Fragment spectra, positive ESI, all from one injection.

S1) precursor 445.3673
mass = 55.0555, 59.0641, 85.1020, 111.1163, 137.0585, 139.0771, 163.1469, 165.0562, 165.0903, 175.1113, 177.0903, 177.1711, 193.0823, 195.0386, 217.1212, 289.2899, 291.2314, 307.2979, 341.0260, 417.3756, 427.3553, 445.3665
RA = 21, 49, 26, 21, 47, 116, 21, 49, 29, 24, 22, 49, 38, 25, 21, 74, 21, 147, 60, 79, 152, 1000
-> Tentative composition C29H49O3+. This scan alone may not settle the call. Eluted at 574 s.

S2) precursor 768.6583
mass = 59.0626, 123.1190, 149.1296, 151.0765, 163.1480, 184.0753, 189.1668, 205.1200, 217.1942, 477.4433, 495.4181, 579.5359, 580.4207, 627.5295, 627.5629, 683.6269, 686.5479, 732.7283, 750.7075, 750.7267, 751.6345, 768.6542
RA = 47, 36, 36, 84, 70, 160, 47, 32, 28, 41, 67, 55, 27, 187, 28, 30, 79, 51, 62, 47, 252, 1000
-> Losses from the precursor: NH3 to 751.6345. Small ions: 163.1480 C12H19+. Eluted at 575 s.

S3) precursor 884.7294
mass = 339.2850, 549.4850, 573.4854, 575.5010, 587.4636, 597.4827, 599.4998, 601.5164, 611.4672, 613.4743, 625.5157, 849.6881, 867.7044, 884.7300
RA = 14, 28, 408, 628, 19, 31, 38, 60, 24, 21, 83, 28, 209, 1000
annotation = -, C35H65O4+, C37H65O4+, C37H67O4+, -, -, C39H67O4+, C39H69O4+, -, -, C41H69O4+, -, C55H95O7+ loss of NH3, C55H98NO7+ precursor
-> Tentative composition C55H98NO7+. Eluted at 575 s.

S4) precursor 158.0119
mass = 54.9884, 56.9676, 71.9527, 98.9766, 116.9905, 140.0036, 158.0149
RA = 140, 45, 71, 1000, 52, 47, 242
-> Likely inorganic or metal-containing ion. Estimated probability 0.80. Eluted at 579 s.

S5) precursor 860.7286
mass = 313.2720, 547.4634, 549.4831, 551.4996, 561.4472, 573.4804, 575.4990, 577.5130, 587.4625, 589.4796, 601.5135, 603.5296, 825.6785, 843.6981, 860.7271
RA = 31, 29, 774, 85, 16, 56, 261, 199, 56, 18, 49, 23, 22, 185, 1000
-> Likely formula C53H94O7 ([M+NH4]+, ion C53H98NO7+). Eluted at 585 s.

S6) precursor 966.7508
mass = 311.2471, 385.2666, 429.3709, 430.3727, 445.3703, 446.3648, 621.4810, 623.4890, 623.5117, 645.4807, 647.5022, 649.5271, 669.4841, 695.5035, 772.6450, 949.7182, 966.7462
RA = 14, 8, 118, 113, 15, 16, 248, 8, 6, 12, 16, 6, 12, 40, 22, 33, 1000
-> Tentative composition C63H100NO6+. Eluted at 589 s.

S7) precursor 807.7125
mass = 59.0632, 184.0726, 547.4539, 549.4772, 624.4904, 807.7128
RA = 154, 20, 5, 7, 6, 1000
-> Tentative composition C49H95N2O6+. Another ion of the same compound would help confirm this. Eluted at 590 s.

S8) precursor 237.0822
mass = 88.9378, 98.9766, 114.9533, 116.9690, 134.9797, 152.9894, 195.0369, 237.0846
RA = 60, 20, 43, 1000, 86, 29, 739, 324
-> Reads as calcium adduct ion (CaC8H21O3S+). Estimated probability 0.93. Eluted at 592 s.

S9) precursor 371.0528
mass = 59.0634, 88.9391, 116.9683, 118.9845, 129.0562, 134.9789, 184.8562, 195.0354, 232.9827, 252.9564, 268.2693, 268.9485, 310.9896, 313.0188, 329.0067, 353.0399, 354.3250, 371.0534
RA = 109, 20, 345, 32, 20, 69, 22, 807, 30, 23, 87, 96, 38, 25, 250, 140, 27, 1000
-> Likely metal adduct ion. Estimated probability 0.78. Eluted at 592 s.

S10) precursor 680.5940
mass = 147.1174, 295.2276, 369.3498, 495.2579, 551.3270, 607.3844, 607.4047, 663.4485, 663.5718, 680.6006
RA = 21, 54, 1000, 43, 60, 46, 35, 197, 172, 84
annotation = -, C18H31O3+, C27H45+, -, -, -, -, -, C45H75O3+ loss of NH3, C45H78NO3+ precursor
-> [M+NH4]+ of C45H74O3; a weak lead is CCCc1oc(CCCCCCCCC(=O)OC2CCC3(C)C(=CCC4C3CCC3(C)C(C(C)CCCC(C)C)CCC43)C2)c(C)c1C or something close to it. Likely class: Steroids and steroid derivatives. Estimated probability 0.52. Eluted at 604 s.

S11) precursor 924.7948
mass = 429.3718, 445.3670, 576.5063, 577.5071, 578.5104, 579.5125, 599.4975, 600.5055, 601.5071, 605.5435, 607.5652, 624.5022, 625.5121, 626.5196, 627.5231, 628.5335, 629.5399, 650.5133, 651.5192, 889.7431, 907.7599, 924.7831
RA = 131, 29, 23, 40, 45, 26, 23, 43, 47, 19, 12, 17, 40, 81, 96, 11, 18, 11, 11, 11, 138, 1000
annotation = C29H49O2+, C29H49O3+, -, C36H67NO4+•, C36H68NO4+, C40H67O2+, -, -, C38H67NO4+•, -, C39H75O4+, C40H66NO4+, -, -, C40H69NO4+•, C40H70NO4+, C40H71NO4+•, -, -, -, -, -
-> Tentative composition C59H106NO6+. Estimated probability 0.76. Eluted at 608 s.

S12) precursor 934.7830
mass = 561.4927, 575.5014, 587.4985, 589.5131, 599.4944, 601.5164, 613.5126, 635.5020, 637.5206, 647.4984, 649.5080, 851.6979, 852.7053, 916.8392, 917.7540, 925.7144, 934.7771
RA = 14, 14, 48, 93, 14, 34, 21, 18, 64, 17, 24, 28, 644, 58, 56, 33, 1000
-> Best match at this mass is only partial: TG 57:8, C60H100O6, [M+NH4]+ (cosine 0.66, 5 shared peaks). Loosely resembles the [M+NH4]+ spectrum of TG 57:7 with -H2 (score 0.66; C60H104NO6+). Eluted at 611 s.

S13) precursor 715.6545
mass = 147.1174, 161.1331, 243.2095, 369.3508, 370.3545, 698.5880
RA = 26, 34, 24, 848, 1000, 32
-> Ranked ion formulas (unconfirmed): C42H87N2O6+ (95% of fragment height). Eluted at 633 s.

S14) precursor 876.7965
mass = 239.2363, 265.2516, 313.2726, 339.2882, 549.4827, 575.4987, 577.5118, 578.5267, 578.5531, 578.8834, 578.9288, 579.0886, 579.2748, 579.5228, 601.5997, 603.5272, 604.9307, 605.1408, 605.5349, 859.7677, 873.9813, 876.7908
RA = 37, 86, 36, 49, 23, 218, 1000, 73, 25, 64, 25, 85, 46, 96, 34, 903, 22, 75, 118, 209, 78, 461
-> Composition C55H106NO6+; not identified further. This scan alone may not settle the call. Eluted at 638 s.

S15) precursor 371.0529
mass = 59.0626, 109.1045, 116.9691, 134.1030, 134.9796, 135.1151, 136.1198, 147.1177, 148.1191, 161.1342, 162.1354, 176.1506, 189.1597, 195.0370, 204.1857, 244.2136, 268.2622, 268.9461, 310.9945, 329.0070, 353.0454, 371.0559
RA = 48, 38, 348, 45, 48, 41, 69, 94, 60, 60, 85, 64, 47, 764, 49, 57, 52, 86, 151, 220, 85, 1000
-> Likely metal adduct ion. This scan alone may not settle the call. Estimated probability 0.76. Eluted at 655 s.

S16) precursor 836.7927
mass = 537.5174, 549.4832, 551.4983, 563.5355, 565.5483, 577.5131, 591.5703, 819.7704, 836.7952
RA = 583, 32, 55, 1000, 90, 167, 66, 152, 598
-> Tentative composition C53H104NO5+. What was isolated is the M+2 isotope of that ion. Estimated probability 0.51. Eluted at 661 s.

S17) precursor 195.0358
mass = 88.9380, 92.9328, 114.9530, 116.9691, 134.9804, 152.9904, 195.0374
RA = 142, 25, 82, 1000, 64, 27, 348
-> Likely inorganic or metal-containing ion. Estimated probability 0.80. Eluted at 668 s.

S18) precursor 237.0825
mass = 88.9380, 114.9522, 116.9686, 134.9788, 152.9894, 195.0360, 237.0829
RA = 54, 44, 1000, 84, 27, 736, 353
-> Reads as calcium adduct ion (CaC8H21O3S+). Estimated probability 0.93. Eluted at 668 s.

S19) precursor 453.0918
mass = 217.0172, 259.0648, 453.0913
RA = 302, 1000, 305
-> Ranked ion formulas (unconfirmed): C17H22N2NaO9S+ (84% of fragment height). Eluted at 674 s.

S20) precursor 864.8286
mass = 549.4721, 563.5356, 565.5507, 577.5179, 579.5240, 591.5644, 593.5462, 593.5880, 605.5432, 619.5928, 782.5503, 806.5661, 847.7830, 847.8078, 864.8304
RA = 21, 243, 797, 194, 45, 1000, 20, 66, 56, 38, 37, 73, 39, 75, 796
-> Tentative composition C55H108NO5+. What was isolated is the M+2 isotope of that ion. Eluted at 677 s.

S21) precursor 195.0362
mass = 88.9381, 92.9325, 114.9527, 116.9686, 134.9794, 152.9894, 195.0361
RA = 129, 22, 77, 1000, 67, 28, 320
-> Likely inorganic or metal-containing ion. Estimated probability 0.80. Eluted at 689 s.

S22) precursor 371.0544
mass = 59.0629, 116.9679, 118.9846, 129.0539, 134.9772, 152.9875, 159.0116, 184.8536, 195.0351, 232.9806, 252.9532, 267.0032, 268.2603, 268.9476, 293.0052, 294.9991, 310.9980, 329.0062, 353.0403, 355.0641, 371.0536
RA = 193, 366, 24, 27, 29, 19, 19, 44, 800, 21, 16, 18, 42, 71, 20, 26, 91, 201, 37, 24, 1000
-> Likely metal adduct ion. This scan alone may not settle the call. Estimated probability 0.60. Eluted at 691 s.

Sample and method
Organism or sample type: Homo sapiens
Study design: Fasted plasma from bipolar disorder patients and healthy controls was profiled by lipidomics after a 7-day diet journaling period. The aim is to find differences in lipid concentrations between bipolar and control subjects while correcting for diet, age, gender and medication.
Run details: material: fasted plasma; method: positive mode QTOF; clinical group: healthy control
Title: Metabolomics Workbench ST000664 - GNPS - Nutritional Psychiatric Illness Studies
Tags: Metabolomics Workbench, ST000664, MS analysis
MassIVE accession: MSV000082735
